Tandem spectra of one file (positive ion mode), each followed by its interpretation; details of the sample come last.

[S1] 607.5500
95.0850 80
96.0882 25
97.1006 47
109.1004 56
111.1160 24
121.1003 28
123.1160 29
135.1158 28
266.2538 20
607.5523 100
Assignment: Low-mass fragments fit 135.1158 C10H15+, 123.1160 C9H15+, 121.1003 C9H13+, 111.1160 C8H15+, 109.1004 C8H13+, 97.1006 C7H13+, 95.0850 C7H11+. Observed at 1695 s.

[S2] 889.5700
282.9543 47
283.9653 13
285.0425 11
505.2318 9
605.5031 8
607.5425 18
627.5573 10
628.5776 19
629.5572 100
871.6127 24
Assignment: Tentatively the lipid PI 38:3 (C47H85O13P, [M+H]+). This scan alone may not settle the call. Observed at 1702 s.
Fragment ions: 629.5572: C38H78O4P+; 628.5776: C42H76O3+•; 607.5425: C42H71O2+; 605.5031: C38H70O3P+

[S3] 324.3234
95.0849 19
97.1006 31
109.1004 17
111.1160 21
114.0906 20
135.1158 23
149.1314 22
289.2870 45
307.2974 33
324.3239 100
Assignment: Likely formula C21H41NO ([M+H]+, ion C21H42NO+). Observed at 1644 s.
Fragment ions: 324.3239: C21H42NO+ precursor; 307.2974: C21H39O+; 289.2870: C21H37+; 149.1314: C11H17+; 135.1158: C10H15+; 114.0906: C6H12NO+; 111.1160: C8H15+; 109.1004: C8H13+; 97.1006: C7H13+; 95.0849: C7H11+

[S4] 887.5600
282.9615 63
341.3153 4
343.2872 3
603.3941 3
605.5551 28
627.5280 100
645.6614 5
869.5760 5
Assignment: Likely formula C45H85O13P ([M+Na]+, ion C45H85NaO13P+). This scan alone may not settle the call. Observed at 1692 s.

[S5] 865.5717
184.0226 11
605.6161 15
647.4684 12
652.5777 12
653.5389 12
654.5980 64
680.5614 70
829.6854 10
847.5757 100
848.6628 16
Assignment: Tentative composition C45H86O13P+. This ion alone may not settle the call. Observed at 1690 s.

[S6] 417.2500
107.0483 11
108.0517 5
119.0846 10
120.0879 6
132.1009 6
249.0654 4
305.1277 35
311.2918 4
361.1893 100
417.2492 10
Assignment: Mass differences fit C4H8 to 361.1893. Low-mass fragments fit 132.1009 C6H14NO2+, 119.0846 C9H11+. Observed at 1667 s.

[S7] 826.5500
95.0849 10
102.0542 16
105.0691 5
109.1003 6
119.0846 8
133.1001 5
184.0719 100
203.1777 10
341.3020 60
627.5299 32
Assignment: Likely formula C45H80NO10P ([M+H]+, ion C45H81NO10P+). This scan alone may not settle the call. Observed at 1649 s.
Fragment ions: 627.5299: C41H71O4+; 341.3020: C21H41O3+; 203.1777: C15H23+; 184.0719: C5H15NO4P+; 133.1001: C10H13+; 119.0846: C9H11+; 109.1003: C8H13+; 105.0691: C8H9+; 102.0542: C4H8NO2+; 95.0849: C7H11+
Ranked candidates for C45H80NO10P [M+H]+: 0.20 CCCCCC=CCC=CCC=CCC=CCCCC(=O)OC(COC(=O)CCCCCCCCCCCCCCCCC)COP(=O)(O)OCCNCC(=O)O; 0.80 not listed

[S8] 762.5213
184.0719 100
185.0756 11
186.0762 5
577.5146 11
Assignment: Likely formula C40H76NO10P ([M+H]+, ion C40H77NO10P+). Likely class: Glycerophospholipids. Observed at 1653 s.
Fragment ions: 577.5146: C37H69O4+; 184.0719: C5H15NO4P+

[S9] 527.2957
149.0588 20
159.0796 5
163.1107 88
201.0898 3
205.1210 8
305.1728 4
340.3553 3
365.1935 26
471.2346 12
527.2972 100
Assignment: Likely formula C31H42O7 ([M+H]+, ion C31H43O7+). Observed at 1655 s.
Fragment ions: 527.2972: C31H43O7+ precursor; 471.2346: C27H35O7+; 365.1935: C20H29O6+; 305.1728: C18H25O4+; 205.1210: C13H17O2+; 163.1107: C11H15O+; 159.0796: C11H11O+; 149.0588: C9H9O2+
Ranked candidates: 0.17 CC(C)(C)c1cc(CCC(=O)OCC2(COC(=O)CCc3ccc(O)c(C(C)(C)C)c3)COC2)ccc1O as [M+H]+ (in silico); 0.10 CC(C)(C)c1cc(CCC(=O)OCC(CO)(CO)COC(=O)CCc2ccc(O)c(C(C)(C)C)c2)ccc1O as [M+H-H2O]+; 0.73 not listed

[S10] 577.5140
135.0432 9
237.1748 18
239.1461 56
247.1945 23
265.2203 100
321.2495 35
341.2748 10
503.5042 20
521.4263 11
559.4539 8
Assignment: Composition C37H69O4+; not identified further. This scan alone may not settle the call. Observed at 1671 s.

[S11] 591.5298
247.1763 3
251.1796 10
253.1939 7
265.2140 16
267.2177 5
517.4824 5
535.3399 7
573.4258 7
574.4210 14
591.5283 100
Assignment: Tentative composition C38H71O4+. Observed at 1633 s.

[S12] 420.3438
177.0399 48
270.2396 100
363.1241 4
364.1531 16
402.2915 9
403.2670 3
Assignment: Tentative composition C26H46NO3+. Observed at 1643 s.
Fragment ions: 270.2396: C16H32NO2+

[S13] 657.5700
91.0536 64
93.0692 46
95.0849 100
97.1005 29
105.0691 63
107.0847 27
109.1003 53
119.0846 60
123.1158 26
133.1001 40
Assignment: Formula candidates: C38H77N2O6+ 0.11. Low-mass fragments fit 133.1001 C10H13+, 123.1158 C9H15+, 119.0846 C9H11+, 109.1003 C8H13+, 107.0847 C8H11+, 105.0691 C8H9+, 97.1005 C7H13+, 95.0849 C7H11+, 93.0692 C7H9+, 91.0536 C7H7+. Observed at 1694 s.

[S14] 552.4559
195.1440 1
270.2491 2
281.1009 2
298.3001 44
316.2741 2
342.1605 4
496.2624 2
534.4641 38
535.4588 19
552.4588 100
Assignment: Tentative composition C33H62NO5+. This scan alone may not settle the call. Observed at 1683 s.

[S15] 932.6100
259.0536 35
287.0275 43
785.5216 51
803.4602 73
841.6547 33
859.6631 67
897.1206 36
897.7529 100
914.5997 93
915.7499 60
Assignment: Tentative composition C49H91NO13P+. This scan alone may not settle the call. Observed at 1673 s.

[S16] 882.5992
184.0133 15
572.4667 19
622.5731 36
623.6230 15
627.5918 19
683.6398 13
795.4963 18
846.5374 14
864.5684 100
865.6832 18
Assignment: Tentative composition C45H89NO13P+. This ion alone may not settle the call. Observed at 1688 s.
Fragment ions: 864.5684: C45H85O13P+•; 795.4963: C40H76O13P+; 622.5731: C39H76NO4+

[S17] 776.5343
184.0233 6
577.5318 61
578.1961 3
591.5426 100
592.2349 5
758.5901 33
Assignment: Likely formula C41H78NO10P ([M+H]+, ion C41H79NO10P+). This scan alone may not settle the call. Observed at 1684 s.
Fragment ions: 591.5426: C35H76O4P+; 184.0233: C7H6NO5+

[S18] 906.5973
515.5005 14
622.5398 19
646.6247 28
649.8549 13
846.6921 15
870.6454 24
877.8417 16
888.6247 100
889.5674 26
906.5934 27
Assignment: Tentative composition C47H89NO13P+. This ion alone may not settle the call. Much of the strong signal is not assigned to this ion. Observed at 1701 s.

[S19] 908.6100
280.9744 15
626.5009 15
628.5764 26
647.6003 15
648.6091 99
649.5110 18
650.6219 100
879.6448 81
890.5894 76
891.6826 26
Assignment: Tentative composition C47H91NO13P+. This ion alone may not settle the call. Observed at 1632 s.

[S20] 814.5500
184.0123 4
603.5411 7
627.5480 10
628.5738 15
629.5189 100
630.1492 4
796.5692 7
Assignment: Tentatively the lipid PS 36:0 (C42H82NO10P, [M+Na]+). This ion alone may not settle the call. Observed at 1628 s.
Fragment ions: 628.5738: C38H79NO3P+; 627.5480: C38H75O6+

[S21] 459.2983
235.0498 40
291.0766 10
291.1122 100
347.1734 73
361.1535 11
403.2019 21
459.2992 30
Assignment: Likely formula C28H43O3P ([M+H]+, ion C28H44O3P+). Observed at 1701 s.
Fragment ions: 459.2992: C28H44O3P+ precursor; 347.1734: C20H28O3P+; 291.1122: C16H20O3P+; 235.0498: C12H12O3P+
Ranked candidates for C28H43O3P [M+H]+: 0.24 bis(2,4-ditert-butylphenyl) hydrogen phosphite, CC(C)(C)c1ccc(OP(O)Oc2ccc(C(C)(C)C)cc2C(C)(C)C)c(C(C)(C)C)c1; 0.05 CC(C)(C)CC(C)(C)c1ccc(OP(O)Oc2ccc(C(C)(C)CC(C)(C)C)cc2)cc1; 0.05 bis(3,4-ditert-butylphenyl) hydrogen phosphite, CC(C)(C)c1ccc(OP(O)Oc2ccc(C(C)(C)C)c(C(C)(C)C)c2)cc1C(C)(C)C; 0.04 bis(4-tert-butylphenyl) 2-ethylhexyl phosphite, CCCCC(CC)COP(Oc1ccc(C(C)(C)C)cc1)Oc1ccc(C(C)(C)C)cc1; 0.04 bis(2,6-ditert-butylphenyl) hydrogen phosphite, CC(C)(C)c1cccc(C(C)(C)C)c1OP(O)Oc1c(C(C)(C)C)cccc1C(C)(C)C; 0.58 not listed

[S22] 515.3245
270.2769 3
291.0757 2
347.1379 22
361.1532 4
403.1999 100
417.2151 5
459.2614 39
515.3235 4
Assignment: Likely formula C31H47O4P ([M+H]+, ion C31H48O4P+). Observed at 1688 s.
Fragment ions: 515.3235: C31H48O4P+ precursor; 459.2614: C27H40O4P+; 417.2151: C24H34O4P+; 403.1999: C23H32O4P+; 361.1532: C20H26O4P+; 347.1379: C19H24O4P+

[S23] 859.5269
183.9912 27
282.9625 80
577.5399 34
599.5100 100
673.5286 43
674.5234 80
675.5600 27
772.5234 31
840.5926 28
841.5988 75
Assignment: Tentative composition C43H81NaO13P+. This scan alone may not settle the call. Observed at 1627 s.

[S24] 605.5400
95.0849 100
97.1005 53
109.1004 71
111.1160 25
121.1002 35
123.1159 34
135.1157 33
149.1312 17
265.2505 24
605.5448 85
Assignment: Formula candidates: C34H73N2O6+ 0.27. Low-mass fragments fit 149.1312 C11H17+, 135.1157 C10H15+, 123.1159 C9H15+, 121.1002 C9H13+, 111.1160 C8H15+, 109.1004 C8H13+, 97.1005 C7H13+, 95.0849 C7H11+. Observed at 1680 s.

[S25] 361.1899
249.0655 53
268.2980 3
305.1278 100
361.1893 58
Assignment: Tentative composition C21H30O3P+. Observed at 1666 s.
Fragment ions: 361.1893: C21H30O3P+ precursor; 305.1278: C17H22O3P+; 249.0655: C13H14O3P+
Ranked candidates for C21H29O3P [M+H]+: 0.19 CC(C)(C)c1ccc(OP(C)(=O)Oc2ccc(C(C)(C)C)cc2)cc1; 0.03 CC(C)(C)c1ccccc1OP(C)(=O)Oc1ccccc1C(C)(C)C (in silico); 0.78 not listed

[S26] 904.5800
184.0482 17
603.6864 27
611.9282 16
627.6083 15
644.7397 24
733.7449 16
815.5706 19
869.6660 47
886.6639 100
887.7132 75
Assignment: Tentative composition C47H87NO13P+. This scan alone may not settle the call. Much of the strong signal is not assigned to this ion. Observed at 1669 s.

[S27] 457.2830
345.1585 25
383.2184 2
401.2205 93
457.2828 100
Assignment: Likely formula C28H41O3P ([M+H]+, ion C28H42O3P+). Observed at 1623 s.
Fragment ions: 457.2828: C28H42O3P+ precursor; 401.2205: C24H34O3P+; 345.1585: C20H26O3P+
Ranked candidates for C28H41O3P [M+H]+: 0.27 CC(C)(C)c1cc(C(C)(C)C)c2op(O)oc3c(C(C)(C)C)cc(C(C)(C)C)cc3c2c1; 0.73 not listed

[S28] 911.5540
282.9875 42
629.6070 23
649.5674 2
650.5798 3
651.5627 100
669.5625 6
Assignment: Likely the lipid PI 38:3 (C47H85O13P, [M+Na]+). This scan alone may not settle the call. Observed at 1641 s.

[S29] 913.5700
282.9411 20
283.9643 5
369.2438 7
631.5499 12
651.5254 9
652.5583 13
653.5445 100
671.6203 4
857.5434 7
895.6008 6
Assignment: Likely the lipid PI 40:5 (C49H85O13P, [M+H]+). Observed at 1648 s.
Fragment ions: 857.5434: C46H82O12P+; 651.5254: C36H76O7P+; 369.2438: C17H37O8+

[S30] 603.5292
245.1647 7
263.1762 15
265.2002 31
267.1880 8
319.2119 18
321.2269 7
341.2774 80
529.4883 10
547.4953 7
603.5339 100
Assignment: Composition C39H71O4+; not identified further. This scan alone may not settle the call. Much of the strong signal is not assigned to this ion. Observed at 1637 s.

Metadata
Organism or sample type: Homo sapiens
Acquired on: LTQ Orbitrap Velos
Preparation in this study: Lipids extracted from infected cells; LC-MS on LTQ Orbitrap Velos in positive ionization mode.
This injection: time: 12 h post-infection; dose: MOI 5; material: cells; method: lipidomics, positive ionization, LTQ Orbitrap Velos; treatment: icSARS-CoV delta ORF6 mutant infection; strain: 2B4
Project: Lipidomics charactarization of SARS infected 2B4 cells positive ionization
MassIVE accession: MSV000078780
